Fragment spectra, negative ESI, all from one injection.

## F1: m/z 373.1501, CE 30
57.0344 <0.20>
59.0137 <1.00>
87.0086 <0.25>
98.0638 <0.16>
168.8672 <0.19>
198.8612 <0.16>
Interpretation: Ion formula C17H25O9-; adduct and structure open. A better scan would help confirm this. The spectrum may be mixed. tR 6.3 min.
Assigned peaks: 57.0344 C3H5O-; 59.0137 C2H3O2-; 87.0086 C3H3O3-

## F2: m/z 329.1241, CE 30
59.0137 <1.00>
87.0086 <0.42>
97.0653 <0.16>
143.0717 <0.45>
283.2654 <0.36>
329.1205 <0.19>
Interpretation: Best ion formula, uncertain: C15H21O8-. The spectrum may be mixed. tR 6.3 min.
Assigned peaks: 59.0137 C2H3O2-; 87.0086 C3H3O3-; 97.0653 C6H9O-; 143.0717 C7H11O3- (C8H10O5 lost); 329.1205 precursor

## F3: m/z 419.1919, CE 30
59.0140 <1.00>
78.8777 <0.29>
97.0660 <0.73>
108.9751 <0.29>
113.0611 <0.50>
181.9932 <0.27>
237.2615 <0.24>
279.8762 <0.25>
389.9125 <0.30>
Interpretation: Best ion formula, uncertain: C19H31O10-. The spectrum may be mixed. tR 6.3 min.
Assigned peaks: 59.0140 C2H3O2-; 97.0660 C6H9O-; 113.0611 C6H9O2-

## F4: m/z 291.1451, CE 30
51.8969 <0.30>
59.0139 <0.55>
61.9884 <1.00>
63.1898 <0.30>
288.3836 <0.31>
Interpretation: Best ion formula, uncertain: C13H23O7-. This ion alone may not settle the call. Much of the strong signal is not assigned to this ion. tR 6.3 min.

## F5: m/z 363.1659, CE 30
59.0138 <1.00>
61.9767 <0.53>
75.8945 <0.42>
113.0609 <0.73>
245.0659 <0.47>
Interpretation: Best ion formula, uncertain: C16H27O9-. The spectrum may be mixed. tR 6.3 min.
Assigned peaks: 59.0138 C2H3O2-; 113.0609 C6H9O2-; 245.0659 C10H13O7- (C6H14O2 lost)

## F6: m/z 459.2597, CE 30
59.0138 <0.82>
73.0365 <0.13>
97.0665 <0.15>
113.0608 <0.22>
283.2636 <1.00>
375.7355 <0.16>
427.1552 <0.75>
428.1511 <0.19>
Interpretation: Best ion formula, uncertain: C23H39O9-. A better scan would help confirm this. The spectrum may be mixed. tR 6.3 min.
Assigned peaks: 59.0138 C2H3O2-; 97.0665 C6H9O-; 113.0608 C6H9O2-; 283.2636 C18H35O2- (C5H4O7 lost)

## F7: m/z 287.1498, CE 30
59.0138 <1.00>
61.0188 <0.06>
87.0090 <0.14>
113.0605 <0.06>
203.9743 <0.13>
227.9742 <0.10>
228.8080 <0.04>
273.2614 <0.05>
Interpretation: Best ion formula, uncertain: C14H23O6-. The spectrum may be mixed. tR 6.3 min.
Assigned peaks: 59.0138 C2H3O2-; 87.0090 C3H3O3-; 113.0605 C6H9O2- (C8H14O4 lost)

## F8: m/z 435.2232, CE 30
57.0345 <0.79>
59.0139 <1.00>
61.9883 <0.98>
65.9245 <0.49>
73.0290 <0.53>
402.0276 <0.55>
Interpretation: Best ion formula, uncertain: C20H35O10-. A better scan would help confirm this. tR 6.3 min.
Assigned peaks: 57.0345 C3H5O-; 59.0139 C2H3O2-; 73.0290 C3H5O2-

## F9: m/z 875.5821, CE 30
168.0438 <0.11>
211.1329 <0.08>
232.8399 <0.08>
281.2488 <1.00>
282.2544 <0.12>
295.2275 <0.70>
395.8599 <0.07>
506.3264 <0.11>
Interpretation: Tentatively the lipid PC 36:3;O2 (C44H82NO10P, [M+CH3COO]-). The selected precursor is its M+1 isotope peak. tR 6.3 min.

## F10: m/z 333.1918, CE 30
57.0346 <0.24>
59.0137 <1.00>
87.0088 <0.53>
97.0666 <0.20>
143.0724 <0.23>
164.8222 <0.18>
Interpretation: Ion formula C16H29O7-; adduct and structure open. A better scan would help confirm this. The spectrum may be mixed. tR 6.3 min.
Assigned peaks: 57.0346 C3H5O-; 59.0137 C2H3O2-; 87.0088 C3H3O3-; 97.0666 C6H9O-

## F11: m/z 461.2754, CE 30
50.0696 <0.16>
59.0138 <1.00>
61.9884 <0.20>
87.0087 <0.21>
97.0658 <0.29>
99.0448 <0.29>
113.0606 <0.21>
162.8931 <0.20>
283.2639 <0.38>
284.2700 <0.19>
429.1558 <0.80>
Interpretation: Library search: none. Formula: undetermined. tR 6.3 min.

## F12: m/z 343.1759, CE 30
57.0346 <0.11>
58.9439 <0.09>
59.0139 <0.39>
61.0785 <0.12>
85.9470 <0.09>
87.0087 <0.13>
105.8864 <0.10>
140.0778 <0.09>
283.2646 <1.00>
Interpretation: Ion formula C17H27O7-; adduct and structure open. A better scan would help confirm this. Much of the strong signal is not assigned to this ion. The spectrum may be mixed. tR 6.3 min.

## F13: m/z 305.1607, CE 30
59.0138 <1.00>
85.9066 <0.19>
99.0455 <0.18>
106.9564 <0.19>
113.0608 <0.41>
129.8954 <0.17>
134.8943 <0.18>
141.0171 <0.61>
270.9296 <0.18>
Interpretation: Best ion formula, uncertain: C14H25O7-. A better scan would help confirm this. tR 6.3 min.
Assigned peaks: 59.0138 C2H3O2-; 99.0455 C5H7O2-; 113.0608 C6H9O2- (C8H16O5 lost)

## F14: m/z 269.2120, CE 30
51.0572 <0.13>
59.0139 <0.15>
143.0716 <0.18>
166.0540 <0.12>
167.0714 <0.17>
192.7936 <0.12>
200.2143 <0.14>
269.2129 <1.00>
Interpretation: Best ion formula, uncertain: C16H29O3-. A better scan would help confirm this. The spectrum may be mixed. tR 6.3 min.

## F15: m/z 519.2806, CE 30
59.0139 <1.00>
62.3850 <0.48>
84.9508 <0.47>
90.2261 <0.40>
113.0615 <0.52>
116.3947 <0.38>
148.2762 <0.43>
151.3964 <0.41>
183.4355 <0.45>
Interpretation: Best ion formula, uncertain: C25H43O11-. A better scan would help confirm this. Much of the strong signal is not assigned to this ion. tR 6.3 min.

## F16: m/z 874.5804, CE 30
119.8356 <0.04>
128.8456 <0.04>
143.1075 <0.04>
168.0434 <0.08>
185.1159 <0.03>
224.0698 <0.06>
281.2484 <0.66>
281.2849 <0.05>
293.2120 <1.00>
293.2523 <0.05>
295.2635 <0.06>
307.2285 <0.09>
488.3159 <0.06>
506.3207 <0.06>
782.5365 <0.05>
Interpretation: Probably PC 36:3;O2, C44H82NO10P, as [M+CH3COO]-. tR 6.4 min.
Assigned peaks: 168.0434 C4H11NO4P-; 224.0698 C7H15NO5P-; 281.2484 C18H33O2-; 281.2849 C19H37O-; 293.2120 C18H29O3-; 295.2635 C19H35O2-; 307.2285 C19H31O3-; 488.3159 C25H47NO6P-; 782.5365 C43H77NO9P- (C3H8O3 lost)

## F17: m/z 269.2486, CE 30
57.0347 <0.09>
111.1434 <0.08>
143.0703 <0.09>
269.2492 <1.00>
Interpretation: Ion formula C17H33O2-; adduct and structure open. May be an in-source fragment. The spectrum may be mixed. tR 6.4 min.

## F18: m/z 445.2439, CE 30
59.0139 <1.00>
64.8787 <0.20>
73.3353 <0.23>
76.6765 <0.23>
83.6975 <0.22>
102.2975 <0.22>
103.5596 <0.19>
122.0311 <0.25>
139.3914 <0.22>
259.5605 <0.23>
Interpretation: Best ion formula, uncertain: C22H37O9-. A better scan would help confirm this. Much of the strong signal is not assigned to this ion. The spectrum may be mixed. tR 6.4 min.

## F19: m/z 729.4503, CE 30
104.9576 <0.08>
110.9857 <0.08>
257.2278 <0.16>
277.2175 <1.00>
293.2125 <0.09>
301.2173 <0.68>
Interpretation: Ion C42H66O8P-, likely [M-H]- of C42H67O8P; structure open. tR 6.4 min.
Chance of each structure for C42H67O8P [M-H]-: CCC=CCC=CCC=CCC=CCC=CCCCC(=O)OC(COC(=O)CCCCCCCC=CCC=CCC=CCC)COP(=O)(O)OC (30%); CCC=CCC=CCC=CCC=CCC=CCCCC(=O)OCC(COP(=O)(O)OC)OC(=O)CCCCCCCC=CCC=CCC=CCC (in silico) (6%); none of these (64%)
Assigned peaks: 110.9857 CH4O4P-; 257.2278 C19H29-; 277.2175 C18H29O2-; 293.2125 C18H29O3-; 301.2173 C20H29O2-

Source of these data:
Species: Caenorhabditis elegans
Acquired on: Thermo Orbitrap ID-X Tribrid
Method: negative mode lipidomics, C18
Time: day 1 adult
Medium: NGM plates with OP50, 51 mM NaCl
Material: whole worms (day 1 adults)
Genotype: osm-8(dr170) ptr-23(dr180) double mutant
Sample metadata: sample source: C.Elegans tissue
Dataset: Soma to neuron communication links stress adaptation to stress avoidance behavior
